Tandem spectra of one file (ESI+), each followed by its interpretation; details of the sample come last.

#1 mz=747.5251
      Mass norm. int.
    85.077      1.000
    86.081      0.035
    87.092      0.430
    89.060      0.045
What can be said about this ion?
Fragments with one fitting formula: 87.092 C4H11N2+, 85.077 C4H9N2+. RT 6.1 min.

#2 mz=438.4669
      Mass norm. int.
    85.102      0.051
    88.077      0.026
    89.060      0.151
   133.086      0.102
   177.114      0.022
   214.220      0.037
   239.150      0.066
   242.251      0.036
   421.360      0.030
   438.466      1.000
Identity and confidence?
Fragments with one fitting formula: 89.060 C4H9O2+, 85.102 C6H13+. RT 6.3 min.

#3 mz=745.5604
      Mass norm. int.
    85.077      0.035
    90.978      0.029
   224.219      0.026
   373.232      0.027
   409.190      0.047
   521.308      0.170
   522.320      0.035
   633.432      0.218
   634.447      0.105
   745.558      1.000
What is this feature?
Unknown. RT 7.7 min.

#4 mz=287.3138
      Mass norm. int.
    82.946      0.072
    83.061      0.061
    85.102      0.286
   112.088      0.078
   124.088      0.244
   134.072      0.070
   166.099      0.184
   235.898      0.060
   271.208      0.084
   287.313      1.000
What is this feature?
Fragments with one fitting formula: 85.102 C6H13+. RT 7.5 min.

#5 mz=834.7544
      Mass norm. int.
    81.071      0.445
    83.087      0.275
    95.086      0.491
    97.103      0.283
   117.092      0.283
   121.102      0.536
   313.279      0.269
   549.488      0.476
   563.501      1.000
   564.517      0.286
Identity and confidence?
Composition C52H100NO6+; not identified further. RT 6.5 min.

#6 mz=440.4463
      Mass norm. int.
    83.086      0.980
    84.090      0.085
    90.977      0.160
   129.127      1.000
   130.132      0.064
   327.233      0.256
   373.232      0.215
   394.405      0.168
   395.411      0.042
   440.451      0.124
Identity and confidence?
Mass differences fit C2H6O to 394.405. Formula candidates: C28H58NO2+ (42% of fragment height). Top candidate: [M+H]+ of C28H57NO2. If C28H58NO2+: assigned ions: 394.405 C26H52NO+, 129.127 C8H17O+, 83.086 C6H11+. RT 7.5 min.

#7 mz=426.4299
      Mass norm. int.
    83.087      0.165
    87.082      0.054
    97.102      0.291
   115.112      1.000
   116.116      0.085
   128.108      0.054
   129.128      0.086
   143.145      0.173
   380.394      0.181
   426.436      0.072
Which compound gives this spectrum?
Formula candidates: C27H56NO2+ (33% of fragment height). Top candidate: [M+H]+ of C27H55NO2. If C27H56NO2+: main product ions: 128.108 C7H14NO+, 115.112 C7H15O+, 97.102 C7H13+. RT 7.1 min.

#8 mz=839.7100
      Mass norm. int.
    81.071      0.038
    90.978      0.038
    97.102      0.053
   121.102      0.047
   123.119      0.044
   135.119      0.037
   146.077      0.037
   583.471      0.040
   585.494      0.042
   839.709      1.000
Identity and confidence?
Tentative composition C52H96NaO6+. The call may need more than this one scan. RT 7.6 min.

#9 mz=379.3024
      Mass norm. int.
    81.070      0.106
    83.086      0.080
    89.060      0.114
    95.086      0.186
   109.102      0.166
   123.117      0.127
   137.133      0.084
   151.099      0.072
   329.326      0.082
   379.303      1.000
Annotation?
Fragments with one fitting formula: 137.133 C10H17+, 123.117 C9H15+, 109.102 C8H13+, 95.086 C7H11+, 89.060 C4H9O2+, 83.086 C6H11+, 81.070 C6H9+. RT 6.1 min.

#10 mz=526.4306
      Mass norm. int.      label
    81.071      0.145    C6H9+
    85.077      0.132
    85.102      0.239   C6H13+
    89.060      1.000
   133.088      0.694
   167.109      0.123
   177.115      0.146
   209.117      0.300 C12H17O3+
   327.201      0.181 C14H31O8+ loss of C13H29N
   509.404      0.175 C27H57O8+ loss of NH3
Annotation?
Likely formula C27H56O8 ([M+NH4]+, ion C27H60NO8+). Class: Organooxygen compounds. Estimated probability 0.79. RT 6.1 min.
Ranked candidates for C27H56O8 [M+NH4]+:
CCCCCCCCCCCCCOCCOCCOCCOCCOCCOCCOCCO, p=0.17
CC(C)CCCCCCCCCCOCCOCCOCCOCCOCCOCCOCCO, p=0.05
other, p=0.78

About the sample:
Source given for the study: Bike
MS platform: Q Exactive
Study design: The design has no defined comparison groups, and sample sites are only known from plate positions.
Preparation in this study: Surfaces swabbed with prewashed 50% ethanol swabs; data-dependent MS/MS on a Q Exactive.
Run details: extract: 50% ethanol swab; setting: bike and helmet surfaces; material: swab of bike, helmet or lock surface
Study: Wide MS Course Human Habitat Group 1
